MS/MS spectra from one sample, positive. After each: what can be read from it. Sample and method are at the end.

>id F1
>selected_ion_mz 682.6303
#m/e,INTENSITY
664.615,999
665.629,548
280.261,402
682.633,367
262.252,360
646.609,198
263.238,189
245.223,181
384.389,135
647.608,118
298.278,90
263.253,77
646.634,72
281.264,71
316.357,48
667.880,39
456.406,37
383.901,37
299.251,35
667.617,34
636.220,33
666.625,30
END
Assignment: Ion formula C42H84NO5+; adduct and structure open. This scan alone may not settle the call. RT 340 s. Collision energy 20.
Fragment ions: 262.252 C18H32N+; 263.238 C18H31O+; 280.261 C18H34NO+; 646.609 C42H80NO3+ (2 H2O lost); 682.633 precursor

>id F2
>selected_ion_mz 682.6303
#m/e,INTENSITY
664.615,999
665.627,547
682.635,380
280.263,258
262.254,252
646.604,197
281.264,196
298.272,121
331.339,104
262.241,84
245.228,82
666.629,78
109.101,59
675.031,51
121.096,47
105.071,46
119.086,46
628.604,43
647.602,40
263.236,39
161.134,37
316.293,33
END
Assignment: Ion formula C42H84NO5+; adduct and structure open. RT 341 s. Collision energy 20.

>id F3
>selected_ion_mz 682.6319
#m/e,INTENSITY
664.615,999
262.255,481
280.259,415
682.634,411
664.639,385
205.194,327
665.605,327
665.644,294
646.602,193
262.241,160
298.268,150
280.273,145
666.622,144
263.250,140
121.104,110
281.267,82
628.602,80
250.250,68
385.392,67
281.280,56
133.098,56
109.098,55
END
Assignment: Ion formula probably C42H84NO5+. RT 342 s. Collision energy 20.

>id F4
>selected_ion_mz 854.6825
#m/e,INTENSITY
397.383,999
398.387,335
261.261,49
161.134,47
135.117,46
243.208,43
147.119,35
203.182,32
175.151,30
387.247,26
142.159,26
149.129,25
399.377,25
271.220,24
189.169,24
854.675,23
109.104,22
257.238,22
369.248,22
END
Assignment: Ion C53H92NO7+, likely [M+NH4]+ of C53H88O7; structure open. Class: Steroids and steroid derivatives. This scan alone may not settle the call. RT 342 s. Collision energy 20.
Fragment ions: 135.117 C10H15+; 161.134 C12H17+; 397.383 C29H49+
Chance of each structure for C53H88O7 [M+NH4]+: CCC=CCC=CCC=CCCCCCCCC(=O)OCC1OC(OC2CCC3(C)C(=CCC4C3CCC3(C)C(C(C)CCC(CC)C(C)C)CCC43)C2)C(O)C(O)C1O, p=0.26; CCCCCCC=CCC=CCCCCCCCC(=O)OCC1OC(OC2CCC3(C)C(=CCC4C3CCC3(C)C(C(C)C=CC(C)C(C)C)CCC43)C2)C(O)C(O)C1O, p=0.04; not listed, p=0.70

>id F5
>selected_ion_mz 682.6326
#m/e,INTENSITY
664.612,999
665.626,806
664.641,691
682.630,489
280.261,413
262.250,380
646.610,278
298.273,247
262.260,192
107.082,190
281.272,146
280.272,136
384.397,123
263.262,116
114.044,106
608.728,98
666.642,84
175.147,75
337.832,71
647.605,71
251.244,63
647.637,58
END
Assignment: Ion formula probably C42H84NO5+. This scan alone may not settle the call. RT 342 s. Collision energy 20.
Fragment ions: 175.147 C13H19+; 262.250 C18H32N+; 280.261 C18H34NO+; 298.273 C18H36NO2+; 646.610 C42H80NO3+ (2 H2O lost); 682.630 precursor

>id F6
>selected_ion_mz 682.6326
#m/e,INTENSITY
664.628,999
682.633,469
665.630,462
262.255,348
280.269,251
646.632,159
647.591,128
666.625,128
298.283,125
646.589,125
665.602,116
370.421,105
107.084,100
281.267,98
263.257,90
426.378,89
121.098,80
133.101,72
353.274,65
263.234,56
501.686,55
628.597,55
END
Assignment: Ion C42H84NO5+, likely [M+H]+ of C42H83NO5; structure open. Class: Sphingolipids. RT 342 s. Collision energy 20.
Fragment ions: 107.084 C8H11+; 133.101 C10H13+; 262.255 C18H32N+; 628.597 C42H78NO2+ (3 H2O lost); 647.591 C42H79O4+ (H2O + NH3 lost); 664.628 C42H82NO4+ (H2O lost); 665.602 C42H81O5+ (NH3 lost); 682.633 precursor

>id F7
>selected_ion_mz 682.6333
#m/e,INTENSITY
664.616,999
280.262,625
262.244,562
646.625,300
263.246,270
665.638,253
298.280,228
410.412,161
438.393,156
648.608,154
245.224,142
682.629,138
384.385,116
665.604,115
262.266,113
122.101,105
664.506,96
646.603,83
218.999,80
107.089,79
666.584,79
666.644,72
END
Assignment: Ion formula probably C42H84NO5+. RT 343 s. Collision energy 20.

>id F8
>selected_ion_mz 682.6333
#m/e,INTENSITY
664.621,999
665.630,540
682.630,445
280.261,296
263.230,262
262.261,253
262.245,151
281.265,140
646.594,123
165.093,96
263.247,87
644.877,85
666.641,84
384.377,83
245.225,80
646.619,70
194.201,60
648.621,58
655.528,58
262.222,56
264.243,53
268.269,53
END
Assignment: Ion C42H84NO5+, likely [M+H]+ of C42H83NO5; structure open. Class: Sphingolipids. RT 343 s. Collision energy 20.
Fragment ions: 245.225 C18H29+; 280.261 C18H34NO+; 646.619 C42H80NO3+ (2 H2O lost); 664.621 C42H82NO4+ (H2O lost); 682.630 precursor

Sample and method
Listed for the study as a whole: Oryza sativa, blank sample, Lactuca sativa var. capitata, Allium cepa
MS platform: Waters Xevo G2 Q-Tof
Run details: tissue: pericarp; organism: Actinidia deliciosa
Dataset: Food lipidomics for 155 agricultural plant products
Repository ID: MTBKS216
